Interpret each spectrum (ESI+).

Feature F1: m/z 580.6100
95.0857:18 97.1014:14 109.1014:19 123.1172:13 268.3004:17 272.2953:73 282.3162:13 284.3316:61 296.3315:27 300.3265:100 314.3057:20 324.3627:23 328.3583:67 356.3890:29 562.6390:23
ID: Low-mass fragments fit 123.1172 C9H15+, 109.1014 C8H13+, 97.1014 C7H13+, 95.0857 C7H11+. Retention time: 66.3 min.

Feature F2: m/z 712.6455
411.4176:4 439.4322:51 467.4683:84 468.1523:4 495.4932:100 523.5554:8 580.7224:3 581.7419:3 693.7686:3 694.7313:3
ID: Tentative composition C43H86NO6+. This scan alone may not settle the call. Retention time: 67.0 min.

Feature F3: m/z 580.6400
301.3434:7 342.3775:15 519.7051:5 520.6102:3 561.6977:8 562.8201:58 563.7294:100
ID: Ion formula C39H82NO+; adduct and structure open. This scan alone may not settle the call. Retention time: 67.6 min.

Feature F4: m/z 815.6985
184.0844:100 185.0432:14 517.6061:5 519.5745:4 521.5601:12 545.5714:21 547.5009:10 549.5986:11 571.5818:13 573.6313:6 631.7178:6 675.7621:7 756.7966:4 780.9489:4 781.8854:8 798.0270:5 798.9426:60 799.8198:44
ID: Tentative composition C47H96N2O6P+. This scan alone may not settle the call. Retention time: 67.8 min.

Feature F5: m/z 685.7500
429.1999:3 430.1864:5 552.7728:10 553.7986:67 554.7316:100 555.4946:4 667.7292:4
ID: Likely inorganic or metal-containing ion. This scan alone may not settle the call. Retention time: 67.8 min.

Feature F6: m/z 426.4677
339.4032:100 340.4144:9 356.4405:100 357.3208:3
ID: Ion formula C28H60NO+; adduct and structure open. This scan alone may not settle the call. Retention time: 67.6 min.

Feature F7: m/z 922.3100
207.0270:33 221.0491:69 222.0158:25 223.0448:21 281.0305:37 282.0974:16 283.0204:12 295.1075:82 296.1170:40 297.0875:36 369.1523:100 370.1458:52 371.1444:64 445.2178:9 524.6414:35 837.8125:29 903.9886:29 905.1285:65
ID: Likely siloxane background ion. This scan alone may not settle the call. Retention time: 67.1 min.

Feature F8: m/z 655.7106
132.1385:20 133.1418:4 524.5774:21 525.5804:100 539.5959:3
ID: Likely inorganic or metal-containing ion. Retention time: 66.8 min.

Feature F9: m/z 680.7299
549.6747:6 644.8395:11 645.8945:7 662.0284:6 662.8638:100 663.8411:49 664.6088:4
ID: Likely inorganic or metal-containing ion. Retention time: 66.8 min.

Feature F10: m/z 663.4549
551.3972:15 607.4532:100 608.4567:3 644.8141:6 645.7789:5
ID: Ion formula C42H64O4P+; adduct and structure open. This scan alone may not settle the call. Some main peaks are unassigned, so the spectrum may be mixed. Retention time: 67.4 min.

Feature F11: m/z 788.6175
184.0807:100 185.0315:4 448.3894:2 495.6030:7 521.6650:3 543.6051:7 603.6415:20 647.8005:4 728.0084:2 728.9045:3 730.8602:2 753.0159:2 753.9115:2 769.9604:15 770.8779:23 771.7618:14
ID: Tentative composition C44H87NO8P+. Retention time: 67.0 min.

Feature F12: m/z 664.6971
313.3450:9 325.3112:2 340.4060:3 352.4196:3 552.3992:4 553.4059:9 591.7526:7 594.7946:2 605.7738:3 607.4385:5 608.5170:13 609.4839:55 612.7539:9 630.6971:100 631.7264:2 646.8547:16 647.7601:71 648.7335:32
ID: Tentative composition C44H90NO2+. Retention time: 67.9 min.

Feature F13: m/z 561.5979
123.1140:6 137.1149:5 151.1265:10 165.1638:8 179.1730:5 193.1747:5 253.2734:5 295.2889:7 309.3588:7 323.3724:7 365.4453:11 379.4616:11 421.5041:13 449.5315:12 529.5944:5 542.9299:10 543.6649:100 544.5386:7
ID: Tentative composition C39H77O+. Another ion of the same compound would help confirm this. Retention time: 67.3 min.

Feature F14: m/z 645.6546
95.0857:61[C7H11+] 97.1013:61[C7H13+] 109.1013:100[C8H13+] 111.1169:47[C8H15+] 113.0598:25[C6H9O2+] 121.1012:19[C9H13+] 123.1169:100[C9H15+] 125.1325:26[C9H17+] 135.1168:15[C10H15+] 137.0960:16[C9H13O+] 137.1325:69[C10H17+] 149.1323:15[C11H17+] 151.1481:41[C11H19+] 155.1067:29[C9H15O2+] 165.1638:26[C12H21+] 179.1794:17[C13H23+] 183.1378:21[C11H19O2+] 627.6484:22[C44H83O+ (H2O lost)]
ID: Tentative composition C44H85O2+. Retention time: 66.8 min.

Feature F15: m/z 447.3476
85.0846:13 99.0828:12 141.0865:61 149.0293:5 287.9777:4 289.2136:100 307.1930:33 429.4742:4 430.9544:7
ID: Tentative composition C28H47O4+. Retention time: 66.4 min.

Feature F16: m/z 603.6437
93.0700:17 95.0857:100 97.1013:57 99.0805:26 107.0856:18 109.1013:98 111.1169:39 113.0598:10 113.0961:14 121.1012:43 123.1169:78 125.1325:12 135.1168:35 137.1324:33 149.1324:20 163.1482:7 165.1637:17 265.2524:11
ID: Tentative formulas, best first: C42H83O+ (score 0.77, explains 97%). The first would be C42H82O as [M+H]+. Under C42H83O+: fragment formulas: 265.2524 C18H33O+, 165.1637 C12H21+, 163.1482 C12H19+, 149.1324 C11H17+, 137.1324 C10H17+, 135.1168 C10H15+, 125.1325 C9H17+, 123.1169 C9H15+, 121.1012 C9H13+, 113.0961 C7H13O+, 111.1169 C8H15+, 109.1013 C8H13+, 107.0856 C8H11+, 99.0805 C6H11O+, 97.1013 C7H13+, 95.0857 C7H11+, 93.0700 C7H9+. Retention time: 66.6 min.

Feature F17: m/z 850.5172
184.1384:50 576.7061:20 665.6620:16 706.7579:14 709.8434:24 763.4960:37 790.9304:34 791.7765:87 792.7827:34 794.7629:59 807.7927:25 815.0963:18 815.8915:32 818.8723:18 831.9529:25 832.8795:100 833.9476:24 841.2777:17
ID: Tentative composition C46H77NO11P+. This scan alone may not settle the call. Retention time: 67.0 min.

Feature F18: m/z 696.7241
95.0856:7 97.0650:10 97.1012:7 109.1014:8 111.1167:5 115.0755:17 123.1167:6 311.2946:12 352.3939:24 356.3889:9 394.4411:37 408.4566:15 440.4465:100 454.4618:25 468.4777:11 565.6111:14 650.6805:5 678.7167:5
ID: Tentative formulas, best first: C45H94NO3+ (score 0.76, explains 95%). The first would be C45H93NO3 as [M+H]+. Under C45H94NO3+: peaks explained: 678.7167 C45H92NO2+, 650.6805 C43H88NO2+, 468.4777 C30H62NO2+, 454.4618 C29H60NO2+, 440.4465 C28H58NO2+, 408.4566 C28H58N+, 394.4411 C27H56N+, 356.3889 C23H50NO+, 352.3939 C24H50N+, 311.2946 C20H39O2+, 123.1167 C9H15+, 115.0755 C6H11O2+, 111.1167 C8H15+, 109.1014 C8H13+, 97.1012 C7H13+, 97.0650 C6H9O+, 95.0856 C7H11+. Retention time: 67.6 min.

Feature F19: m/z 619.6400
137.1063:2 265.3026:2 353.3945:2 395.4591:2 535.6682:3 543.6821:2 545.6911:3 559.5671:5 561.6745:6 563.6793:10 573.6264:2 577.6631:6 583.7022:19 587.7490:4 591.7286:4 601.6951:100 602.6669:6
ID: Tentative composition C42H83O2+. This scan alone may not settle the call. Some main peaks are unassigned, so the spectrum may be mixed. Retention time: 66.4 min.

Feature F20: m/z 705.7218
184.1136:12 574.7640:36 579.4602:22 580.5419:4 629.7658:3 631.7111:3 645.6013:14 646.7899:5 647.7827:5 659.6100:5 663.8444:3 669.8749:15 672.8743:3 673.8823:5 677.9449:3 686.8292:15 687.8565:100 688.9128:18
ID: Tentative composition C46H93N2O2+. Another ion of the same compound would help confirm this. Some main peaks are unassigned, so the spectrum may be mixed. Retention time: 67.8 min.

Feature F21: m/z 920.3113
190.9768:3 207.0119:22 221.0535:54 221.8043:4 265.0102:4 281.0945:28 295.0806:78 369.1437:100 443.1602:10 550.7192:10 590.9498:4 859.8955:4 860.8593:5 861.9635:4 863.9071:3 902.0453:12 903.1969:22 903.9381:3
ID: Likely siloxane background ion. This scan alone may not settle the call. Retention time: 67.1 min.

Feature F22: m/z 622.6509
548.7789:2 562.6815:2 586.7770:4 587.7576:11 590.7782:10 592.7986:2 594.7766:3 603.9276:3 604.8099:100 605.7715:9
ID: Tentative composition C41H84NO2+. This scan alone may not settle the call. Retention time: 66.9 min.

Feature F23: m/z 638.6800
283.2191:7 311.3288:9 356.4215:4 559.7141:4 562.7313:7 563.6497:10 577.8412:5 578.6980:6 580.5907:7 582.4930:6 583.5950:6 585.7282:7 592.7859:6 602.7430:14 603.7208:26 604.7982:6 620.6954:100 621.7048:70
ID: Tentative composition C42H88NO2+. This scan alone may not settle the call. Some main peaks are unassigned, so the spectrum may be mixed. Retention time: 66.4 min.

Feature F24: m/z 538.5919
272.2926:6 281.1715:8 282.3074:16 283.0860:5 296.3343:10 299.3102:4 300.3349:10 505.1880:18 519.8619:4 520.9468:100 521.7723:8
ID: Ion formula C36H76NO+; adduct and structure open. This scan alone may not settle the call. Retention time: 66.6 min.

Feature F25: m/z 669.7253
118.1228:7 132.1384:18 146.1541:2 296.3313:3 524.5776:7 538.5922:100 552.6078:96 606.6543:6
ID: Likely inorganic or metal-containing ion. This scan alone may not settle the call. Retention time: 67.5 min.

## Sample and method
Organism: Homo sapiens
Instrument: LTQ Orbitrap Velos
Sample: treatment: icMERS-CoV infection; material: primary lung fibroblasts; time: 24 h; method: lipidomics LC-MS/MS, HSST3 column, positive mode
Title: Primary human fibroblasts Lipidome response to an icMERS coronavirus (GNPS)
